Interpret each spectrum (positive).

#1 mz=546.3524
m/z 110.071, Int. 26 (C5H8N3+)
m/z 156.077, Int. 52 (C6H10N3O2+)
m/z 157.080, Int. 11
m/z 166.085, Int. 9 (C9H12NO2+)
m/z 177.129, Int. 7 (C12H17O+)
m/z 180.101, Int. 14 (C10H14NO2+)
m/z 181.102, Int. 9 (C14H13+)
m/z 213.164, Int. 7 (C16H21+)
m/z 271.143, Int. 37 (C16H19N2O2+)
m/z 297.159, Int. 43 (C18H21N2O2+)
m/z 298.165, Int. 27 (C15H24NO5+)
m/z 337.250, Int. 8
m/z 343.164, Int. 11 (C19H23N2O4+)
m/z 344.166, Int. 8
m/z 351.160, Int. 8
m/z 406.211, Int. 22
m/z 419.216, Int. 18 (C22H31N2O6+ (loss of C8H17N))
m/z 420.225, Int. 28
m/z 421.233, Int. 100
m/z 422.238, Int. 33
m/z 423.241, Int. 8
m/z 492.320, Int. 19 (C30H42N3O3+ (loss of 3 H2O))
m/z 493.322, Int. 10 (C27H45N2O6+ (loss of C3H3N))
m/z 510.329, Int. 25 (C30H44N3O4+ (loss of 2 H2O))
m/z 511.335, Int. 11
m/z 528.342, Int. 17 (C30H46N3O5+ (loss of H2O))
m/z 529.340, Int. 7
m/z 546.351, Int. 38 (C30H48N3O6+ precursor)
-> [M+H]+ of C30H47N3O6; probably His-CA, CC(CCC(=O)NC(Cc1cnc[nH]1)C(=O)O)C1CCC2C3C(O)CC4CC(O)CCC4(C)C3CC(O)C12C or a near isomer. A better scan would help confirm this. Confidence 0.76. tR 339 s.
Chance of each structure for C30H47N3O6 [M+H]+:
23% CC(CCC(=O)O)C1CCC2C3C(O)CC4CC(NC(Cc5cnc[nH]5)C(=O)O)CCC4(C)C3CC(O)C12C
20% His-CA, CC(CCC(=O)NC(Cc1cnc[nH]1)C(=O)O)C1CCC2C3C(O)CC4CC(O)CCC4(C)C3CC(O)C12C
4% CC(CCC(=O)c1ncc(CC(N)C(=O)O)[nH]1)C1CCC2C3C(O)CC4CC(O)CCC4(C)C3CC(O)C12C
53% other

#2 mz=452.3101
m/z 107.084, Int. 18 (C8H11+)
m/z 110.070, Int. 48 (C5H8N3+)
m/z 116.070, Int. 19 (C5H10NO2+)
m/z 124.077, Int. 36 (C7H10NO+)
m/z 131.087, Int. 17 (C10H11+)
m/z 132.080, Int. 17 (C9H10N+)
m/z 138.088, Int. 14 (C3H12N3O3+)
m/z 149.127, Int. 13 (C6H17N2O2+)
m/z 156.076, Int. 35 (C6H10N3O2+)
m/z 159.119, Int. 14 (C12H15+)
m/z 164.069, Int. 17
m/z 166.086, Int. 67 (C9H12NO2+)
m/z 180.102, Int. 58 (C10H14NO2+)
m/z 187.076, Int. 13 (C12H11O2+)
m/z 265.194, Int. 14 (C15H25N2O2+ (loss of C9H17NO3))
m/z 284.118, Int. 16
m/z 305.222, Int. 13 (C18H29N2O2+ (loss of C6H13NO3))
m/z 315.116, Int. 16
m/z 327.132, Int. 27
m/z 329.148, Int. 26
m/z 343.165, Int. 57
m/z 344.168, Int. 22
m/z 345.169, Int. 14
m/z 381.151, Int. 13
m/z 381.314, Int. 18 (C22H41N2O3+ (loss of C2HNO2))
m/z 406.307, Int. 24 (C23H40N3O3+ (loss of CH2O2))
m/z 450.287, Int. 23
m/z 452.309, Int. 100 (C24H42N3O5+ precursor)
-> Ion C24H42N3O5+, likely [M+H]+ of C24H41N3O5; structure open. A better scan would help confirm this. Confidence 0.73. tR 341 s.

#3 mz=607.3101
m/z 124.076, Int. 6 (C7H10NO+)
m/z 134.097, Int. 4 (C9H12N+)
m/z 180.102, Int. 100 (C10H14NO2+)
m/z 181.105, Int. 14
m/z 182.081, Int. 5 (C9H12NO3+)
m/z 257.165, Int. 8 (C16H21N2O+)
m/z 299.139, Int. 4 (C17H19N2O3+)
m/z 301.155, Int. 13 (C17H21N2O3+)
m/z 302.157, Int. 5
m/z 303.170, Int. 47 (C17H23N2O3+)
m/z 304.173, Int. 7
m/z 315.132, Int. 5
m/z 317.149, Int. 22
m/z 318.151, Int. 7
m/z 462.199, Int. 7 (C26H28N3O5+ (loss of C7H15NO2))
m/z 463.209, Int. 5 (C28H31O6+ (loss of C5H12N4O))
m/z 464.216, Int. 5 (C26H30N3O5+ (loss of C7H13NO2))
m/z 482.224, Int. 6 (C26H32N3O6+ (loss of C7H11NO))
-> Ion C33H43N4O7+, likely [M+H]+ of C33H42N4O7; structure open. Class: Tetrapyrroles and derivatives. Confidence 0.86. tR 343 s.

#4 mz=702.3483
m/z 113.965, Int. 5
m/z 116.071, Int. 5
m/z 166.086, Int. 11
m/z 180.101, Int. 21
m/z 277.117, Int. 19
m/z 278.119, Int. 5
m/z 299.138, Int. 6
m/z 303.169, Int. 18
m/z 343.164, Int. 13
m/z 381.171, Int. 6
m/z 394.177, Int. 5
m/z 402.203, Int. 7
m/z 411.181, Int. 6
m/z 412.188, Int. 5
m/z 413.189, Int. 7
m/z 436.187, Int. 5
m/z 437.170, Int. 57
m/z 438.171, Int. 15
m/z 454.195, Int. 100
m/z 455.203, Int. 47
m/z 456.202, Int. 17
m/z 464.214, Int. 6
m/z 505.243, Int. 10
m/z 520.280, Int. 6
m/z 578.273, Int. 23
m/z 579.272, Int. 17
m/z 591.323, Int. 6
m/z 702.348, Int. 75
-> Fragments with one fitting formula: 116.071 C5H10NO2+. Ranked ion formulas (unconfirmed): C37H52NO12+ 0.10. tR 344 s.

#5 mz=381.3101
m/z 98.059, Int. 23 (C5H8NO+)
m/z 105.070, Int. 20 (C8H9+)
m/z 119.085, Int. 22 (C9H11+)
m/z 124.075, Int. 31 (C7H10NO+)
m/z 133.101, Int. 22 (C10H13+)
m/z 137.060, Int. 19 (C8H9O2+)
m/z 143.086, Int. 19 (C11H11+)
m/z 145.066, Int. 24 (C10H9O+)
m/z 145.102, Int. 38 (C11H13+)
m/z 148.114, Int. 29 (C10H14N+)
m/z 150.078, Int. 21
m/z 151.085, Int. 18 (C8H11N2O+)
m/z 159.117, Int. 27 (C12H15+)
m/z 166.083, Int. 32
m/z 178.120, Int. 26
m/z 180.100, Int. 35 (C10H14NO2+)
m/z 187.109, Int. 24 (C8H15N2O3+ (loss of C14H26))
m/z 196.167, Int. 18
m/z 229.194, Int. 27 (C12H25N2O2+ (loss of C10H16O))
m/z 247.202, Int. 48 (C12H27N2O3+ (loss of C10H14))
m/z 257.188, Int. 18 (C13H25N2O3+ (loss of C9H16))
m/z 292.224, Int. 27 (C18H30NO2+ (loss of C4H11NO))
m/z 328.265, Int. 33 (C22H34NO+ (loss of 2 H2O + NH3))
m/z 330.274, Int. 24
m/z 343.165, Int. 56
m/z 344.166, Int. 27
m/z 346.272, Int. 44 (C22H36NO2+ (loss of H2O + NH3))
m/z 363.298, Int. 100 (C22H39N2O2+ (loss of H2O))
-> Ion formula probably C22H41N2O3+. A better scan would help confirm this. Confidence 0.73. tR 344 s.

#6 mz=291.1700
m/z 105.066, Int. 14 (C3H9N2O2+ (loss of C13H14O))
m/z 106.065, Int. 21 (C7H8N+ (loss of C9H15NO3))
m/z 110.071, Int. 16
m/z 115.054, Int. 14 (C9H7+ (loss of C7H16N2O3))
m/z 121.102, Int. 15 (C9H13+ (loss of C7H10N2O3))
m/z 122.028, Int. 13
m/z 126.091, Int. 15 (C7H12NO+ (loss of C9H11NO2))
m/z 128.064, Int. 14
m/z 129.059, Int. 15
m/z 135.119, Int. 16
m/z 137.102, Int. 13
m/z 149.106, Int. 20 (C9H13N2+ (loss of C7H10O3))
m/z 151.110, Int. 44 (C10H15O+ (loss of C6H8N2O2))
m/z 151.140, Int. 13
m/z 159.122, Int. 13
m/z 161.061, Int. 16 (C10H9O2+ (loss of C6H14N2O))
m/z 166.085, Int. 100 (C9H12NO2+ (loss of C7H11NO))
m/z 171.094, Int. 15 (C11H11N2+ (loss of C5H12O3))
m/z 176.980, Int. 13
m/z 179.113, Int. 13
m/z 181.079, Int. 15
m/z 195.027, Int. 15
m/z 199.081, Int. 14
m/z 214.116, Int. 13
m/z 217.134, Int. 16 (C13H17N2O+ (loss of C3H6O2))
m/z 219.169, Int. 18
m/z 230.119, Int. 20 (C14H16NO2+ (loss of C2H7NO))
m/z 274.220, Int. 18
-> Ion formula probably C16H23N2O3+. A better scan would help confirm this. Confidence 0.69. tR 345 s.

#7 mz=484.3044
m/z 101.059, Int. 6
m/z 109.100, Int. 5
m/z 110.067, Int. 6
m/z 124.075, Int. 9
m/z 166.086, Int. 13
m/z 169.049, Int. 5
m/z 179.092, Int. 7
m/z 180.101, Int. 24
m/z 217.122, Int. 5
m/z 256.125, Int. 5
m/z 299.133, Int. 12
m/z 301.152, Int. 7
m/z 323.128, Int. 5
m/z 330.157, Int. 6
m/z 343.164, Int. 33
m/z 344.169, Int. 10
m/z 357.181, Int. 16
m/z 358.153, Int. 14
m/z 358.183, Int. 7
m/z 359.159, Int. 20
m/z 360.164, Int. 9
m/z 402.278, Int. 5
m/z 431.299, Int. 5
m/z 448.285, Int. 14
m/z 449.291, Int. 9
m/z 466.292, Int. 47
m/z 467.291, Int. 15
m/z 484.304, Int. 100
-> Ion formula probably C29H42NO5+. A better scan would help confirm this. tR 346 s.

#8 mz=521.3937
m/z 129.103, Int. 34 (C6H13N2O+)
m/z 130.088, Int. 37 (C6H12NO2+)
m/z 145.102, Int. 18 (C11H13+)
m/z 147.113, Int. 58 (C6H15N2O2+)
m/z 149.131, Int. 16 (C11H17+)
m/z 151.110, Int. 16 (C10H15O+)
m/z 159.117, Int. 34 (C12H15+)
m/z 166.085, Int. 56 (C9H12NO2+)
m/z 171.117, Int. 18 (C13H15+)
m/z 180.101, Int. 60 (C10H14NO2+)
m/z 213.163, Int. 21 (C16H21+)
m/z 229.157, Int. 18
m/z 239.180, Int. 19 (C18H23+)
m/z 321.260, Int. 22
m/z 329.180, Int. 18
m/z 335.231, Int. 31 (C19H31N2O3+ (loss of C11H22O2))
m/z 339.269, Int. 34
m/z 343.163, Int. 68
m/z 344.168, Int. 21
m/z 353.248, Int. 20
m/z 390.298, Int. 20 (C24H40NO3+ (loss of C6H13NO2))
m/z 485.373, Int. 100 (C30H49N2O3+ (loss of 2 H2O))
m/z 486.283, Int. 18
m/z 486.374, Int. 32
m/z 503.380, Int. 72 (C30H51N2O4+ (loss of H2O))
m/z 504.380, Int. 29
m/z 519.341, Int. 16
m/z 521.393, Int. 44 (C30H53N2O5+ precursor)
-> Ion formula probably C30H53N2O5+. Class: Steroids and steroid derivatives. Confidence 0.88. tR 347 s.

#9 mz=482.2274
m/z 124.075, Int. 21 (C7H10NO+)
m/z 145.101, Int. 16 (C11H13+)
m/z 152.072, Int. 19 (C8H10NO2+)
m/z 164.068, Int. 17
m/z 166.087, Int. 26 (C9H12NO2+)
m/z 167.086, Int. 23 (C13H11+)
m/z 180.102, Int. 46 (C10H14NO2+)
m/z 231.131, Int. 14
m/z 259.155, Int. 14 (C13H23O5+)
m/z 271.141, Int. 29
m/z 281.129, Int. 19 (C17H17N2O2+)
m/z 285.124, Int. 14
m/z 287.145, Int. 14 (C21H19O+ (loss of C5H13N3O5))
m/z 294.135, Int. 15 (C15H20NO5+ (loss of C11H12N2O))
m/z 299.138, Int. 32 (C17H19N2O3+ (loss of C9H13NO3))
m/z 301.155, Int. 20 (C17H21N2O3+ (loss of C9H11NO3))
m/z 313.154, Int. 16 (C18H21N2O3+ (loss of C8H11NO3))
m/z 330.156, Int. 38
m/z 331.164, Int. 28 (C18H23N2O4+ (loss of C8H9NO2))
m/z 343.166, Int. 87
m/z 344.165, Int. 23 (C23H22NO2+ (loss of C3H10N2O4))
m/z 345.173, Int. 14
m/z 357.179, Int. 42 (C20H25N2O4+ (loss of C6H7NO2))
m/z 358.152, Int. 86
m/z 358.190, Int. 19 (C23H24N3O+ (loss of C3H8O5))
m/z 359.159, Int. 100 (C19H23N2O5+ (loss of C7H9NO))
m/z 360.160, Int. 29
m/z 387.252, Int. 14
-> Ion C26H32N3O6+, likely [M+H]+ of C26H31N3O6; structure open. A better scan would help confirm this. Confidence 0.70. tR 349 s.

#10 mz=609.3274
m/z 124.075, Int. 8 (C7H10NO+)
m/z 180.102, Int. 100 (C10H14NO2+)
m/z 181.104, Int. 10
m/z 303.170, Int. 46 (C17H23N2O3+)
m/z 304.172, Int. 8
m/z 484.243, Int. 4
-> Ion C33H45N4O7+, likely [M+H]+ of C33H44N4O7; structure open. Class: Tetrapyrroles and derivatives. Confidence 0.87. tR 350 s.
Chance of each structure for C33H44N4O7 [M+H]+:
30% CCC1=C(C)C(Cc2[nH]c(Cc3[nH]c(CC4NC(=O)C(C)=C4CCO)c(C)c3CCC(=O)O)c(CCC(=O)O)c2C)NC1=O
4% CC=C1C(=O)NC(Cc2[nH]c(Cc3[nH]c(=CC4NC(=O)C(C)C4CC)c(=CO)c3CCC(=O)O)c(CCC(=O)O)c2C)C1C
4% CCC1C(=O)NC(Cc2[nH]c(Cc3[nH]c(C=C4NC(=O)C(C)C4CC)c(C)c3CCC(=O)O)c(CCC(=O)O)c2C)C1=CO
62% other

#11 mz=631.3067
m/z 124.076, Int. 6 (C7H10NO+)
m/z 156.079, Int. 4
m/z 166.085, Int. 11
m/z 180.102, Int. 23 (C10H14NO2+)
m/z 187.141, Int. 5
m/z 202.084, Int. 27
m/z 204.061, Int. 20
m/z 205.067, Int. 5
m/z 206.074, Int. 6
m/z 226.088, Int. 4 (C14H12NO2+)
m/z 270.115, Int. 5
m/z 299.139, Int. 5
m/z 303.171, Int. 8
m/z 325.151, Int. 22
m/z 326.153, Int. 7
m/z 327.128, Int. 5
m/z 329.146, Int. 100
m/z 330.149, Int. 18
m/z 343.128, Int. 5
m/z 343.164, Int. 13
m/z 344.168, Int. 8
m/z 345.141, Int. 12
m/z 418.205, Int. 5 (C26H28NO4+)
m/z 466.290, Int. 4
m/z 508.194, Int. 11
m/z 591.310, Int. 5
m/z 631.300, Int. 10
-> Ion C33H44N4NaO7+, likely [M+Na]+ of C33H44N4O7; structure open. Class: Tetrapyrroles and derivatives. This ion alone may not settle the call. Confidence 0.76. tR 352 s.

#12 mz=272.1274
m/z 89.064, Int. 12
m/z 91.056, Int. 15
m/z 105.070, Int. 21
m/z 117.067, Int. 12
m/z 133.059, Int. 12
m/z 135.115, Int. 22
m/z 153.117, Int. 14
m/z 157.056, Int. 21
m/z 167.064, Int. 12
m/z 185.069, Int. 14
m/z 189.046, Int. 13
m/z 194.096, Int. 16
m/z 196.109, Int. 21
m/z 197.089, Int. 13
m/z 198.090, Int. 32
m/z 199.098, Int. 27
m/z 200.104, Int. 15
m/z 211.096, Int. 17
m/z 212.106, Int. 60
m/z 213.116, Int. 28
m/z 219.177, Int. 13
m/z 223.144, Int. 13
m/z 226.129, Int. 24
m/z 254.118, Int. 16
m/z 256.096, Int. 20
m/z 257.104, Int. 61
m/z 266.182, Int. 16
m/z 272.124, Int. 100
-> Precursor loses H2O to 254.118, C2H4O2 to 212.106. Ranked ion formulas (unconfirmed): C9H23NO6P+ 0.56. Top candidate: [M+H]+ of C9H22NO6P. If C9H23NO6P+: fragment formulas: 256.096 C8H19NO6P+, 254.118 C9H21NO5P+, 212.106 C7H19NO4P+, 200.104 C6H19NO4P+, 198.090 C6H17NO4P+, 196.109 C7H19NO3P+, 194.096 C7H17NO3P+, 105.070 C8H9+. tR 353 s.

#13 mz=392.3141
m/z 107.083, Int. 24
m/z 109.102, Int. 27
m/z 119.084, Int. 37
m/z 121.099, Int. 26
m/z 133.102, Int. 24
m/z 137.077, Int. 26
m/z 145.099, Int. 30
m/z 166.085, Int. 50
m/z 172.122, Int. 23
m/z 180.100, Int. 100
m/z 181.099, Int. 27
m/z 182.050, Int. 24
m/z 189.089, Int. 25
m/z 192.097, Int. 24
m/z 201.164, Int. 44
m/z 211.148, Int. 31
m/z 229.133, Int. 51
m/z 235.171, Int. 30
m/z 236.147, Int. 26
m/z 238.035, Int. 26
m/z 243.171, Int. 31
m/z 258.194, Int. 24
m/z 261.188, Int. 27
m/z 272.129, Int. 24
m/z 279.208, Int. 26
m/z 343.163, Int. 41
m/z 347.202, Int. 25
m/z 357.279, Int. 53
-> Composition C24H42NO3+; not identified further. A better scan would help confirm this. Much of the strong signal is not assigned to this ion. tR 354 s.

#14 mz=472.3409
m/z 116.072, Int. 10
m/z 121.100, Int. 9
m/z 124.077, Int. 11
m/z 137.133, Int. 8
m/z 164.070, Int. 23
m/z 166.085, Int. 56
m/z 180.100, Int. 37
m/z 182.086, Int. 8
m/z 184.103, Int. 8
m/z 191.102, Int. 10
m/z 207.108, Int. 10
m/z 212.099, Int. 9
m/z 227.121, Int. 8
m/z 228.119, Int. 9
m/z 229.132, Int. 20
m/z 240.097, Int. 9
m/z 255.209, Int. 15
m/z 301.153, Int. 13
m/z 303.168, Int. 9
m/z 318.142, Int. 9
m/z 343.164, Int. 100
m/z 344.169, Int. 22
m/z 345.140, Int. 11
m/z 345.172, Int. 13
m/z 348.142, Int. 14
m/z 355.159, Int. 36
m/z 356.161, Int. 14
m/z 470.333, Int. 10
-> Ion formula probably C29H46NO4+. A better scan would help confirm this. Much of the strong signal is not assigned to this ion. tR 354 s.

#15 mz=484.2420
m/z 124.074, Int. 14
m/z 138.091, Int. 9 (C8H12NO+)
m/z 147.115, Int. 7
m/z 148.074, Int. 12 (C9H10NO+)
m/z 152.070, Int. 19 (C8H10NO2+)
m/z 164.072, Int. 6 (C9H10NO2+)
m/z 166.085, Int. 28 (C9H12NO2+)
m/z 180.100, Int. 34 (C10H14NO2+)
m/z 181.102, Int. 6
m/z 192.104, Int. 6
m/z 194.080, Int. 9 (C10H12NO3+)
m/z 197.130, Int. 6 (C10H17N2O2+)
m/z 253.129, Int. 6
m/z 271.144, Int. 15 (C16H19N2O2+)
m/z 299.138, Int. 14 (C17H19N2O3+ (loss of C9H15NO3))
m/z 331.163, Int. 41 (C18H23N2O4+ (loss of C8H11NO2))
m/z 332.169, Int. 9
m/z 341.151, Int. 7
m/z 342.148, Int. 8
m/z 343.164, Int. 33 (C19H23N2O4+ (loss of C7H11NO2))
m/z 344.167, Int. 18 (C23H22NO2+ (loss of C3H12N2O4))
m/z 357.182, Int. 10
m/z 358.180, Int. 8
m/z 359.159, Int. 100 (C19H23N2O5+ (loss of C7H11NO))
m/z 360.163, Int. 23
m/z 361.163, Int. 7
m/z 450.263, Int. 6
m/z 466.307, Int. 7
-> Ion C26H34N3O6+, likely [M+H]+ of C26H33N3O6; structure open. Class: Tetrapyrroles and derivatives. Confidence 0.89. tR 354 s.

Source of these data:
Listed for the study as a whole: Homo sapiens, Rattus norvegicus
MS platform: maXis
Preparation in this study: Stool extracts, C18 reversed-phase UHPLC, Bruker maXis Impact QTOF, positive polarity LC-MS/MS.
Material: stool
Method: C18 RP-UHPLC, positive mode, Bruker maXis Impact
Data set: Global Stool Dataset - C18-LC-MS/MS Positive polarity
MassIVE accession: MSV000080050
